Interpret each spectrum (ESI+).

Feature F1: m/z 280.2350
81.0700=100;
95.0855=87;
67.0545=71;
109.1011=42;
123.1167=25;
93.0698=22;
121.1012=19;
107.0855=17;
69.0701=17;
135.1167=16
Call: The ion is C18H31O2+. Likely class: Fatty Acyls. What was isolated is the M+1 isotope of that ion. tR 298 s.

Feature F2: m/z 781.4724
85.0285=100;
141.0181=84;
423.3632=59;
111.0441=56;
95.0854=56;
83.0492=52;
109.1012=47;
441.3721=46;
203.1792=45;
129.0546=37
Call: Small ions: 141.0181 C6H5O4+, 129.0546 C6H9O3+, 111.0441 C6H7O2+, 109.1012 C8H13+, 95.0854 C7H11+, 85.0285 C4H5O2+, 83.0492 C5H7O+. tR 301 s.

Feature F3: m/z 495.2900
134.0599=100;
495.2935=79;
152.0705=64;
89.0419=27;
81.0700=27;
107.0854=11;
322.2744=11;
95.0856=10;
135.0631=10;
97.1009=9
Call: Small ions: 152.0705 C8H10NO2+, 107.0854 C8H11+, 97.1009 C7H13+, 95.0856 C7H11+, 81.0700 C6H9+. tR 303 s.

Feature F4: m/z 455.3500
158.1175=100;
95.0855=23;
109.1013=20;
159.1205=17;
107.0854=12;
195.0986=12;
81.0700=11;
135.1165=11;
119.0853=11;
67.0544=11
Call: Ion formula probably C30H47O3+. Much of the strong signal is not assigned to this ion. tR 305 s.

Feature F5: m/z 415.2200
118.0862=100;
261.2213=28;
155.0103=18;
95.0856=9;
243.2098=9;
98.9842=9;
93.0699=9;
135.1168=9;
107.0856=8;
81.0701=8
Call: Candidate ion formulas, none certain: C21H32N2NaO5+ (97% of fragment height). Small ions: 135.1168 C10H15+, 118.0862 C5H12NO2+, 107.0856 C8H11+, 95.0856 C7H11+, 93.0699 C7H9+, 81.0701 C6H9+. tR 312 s.

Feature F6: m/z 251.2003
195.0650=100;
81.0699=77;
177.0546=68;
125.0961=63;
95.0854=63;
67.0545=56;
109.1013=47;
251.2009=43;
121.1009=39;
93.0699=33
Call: The ion is C16H27O2+. tR 319 s.
Annotated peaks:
67.0545 C5H7+
81.0699 C6H9+
93.0699 C7H9+
95.0854 C7H11+
109.1013 C8H13+
121.1009 C9H13+
125.0961 C8H13O+
251.2009 C16H27O2+ precursor

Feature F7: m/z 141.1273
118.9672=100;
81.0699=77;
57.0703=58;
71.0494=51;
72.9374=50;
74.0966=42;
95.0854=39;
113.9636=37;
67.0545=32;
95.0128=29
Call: C9H17O+; most likely C9H16O as [M+H]+. No structure assigned. tR 324 s.

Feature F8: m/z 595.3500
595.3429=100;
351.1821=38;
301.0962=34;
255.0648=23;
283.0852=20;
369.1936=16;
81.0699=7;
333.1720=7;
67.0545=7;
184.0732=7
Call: Small ions: 81.0699 C6H9+, 67.0545 C5H7+. tR 329 s.

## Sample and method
Source given for the study: C57BL/6N
Instrument: Q Exactive
Method: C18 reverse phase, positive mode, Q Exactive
Latitude and longitude as deposited: 42.06 N, 87.67 W
Extract: methanol-water (1:1)
Material: control food
Time: pre sleep deprivation
Title: ONR Primary - Stool
Accession: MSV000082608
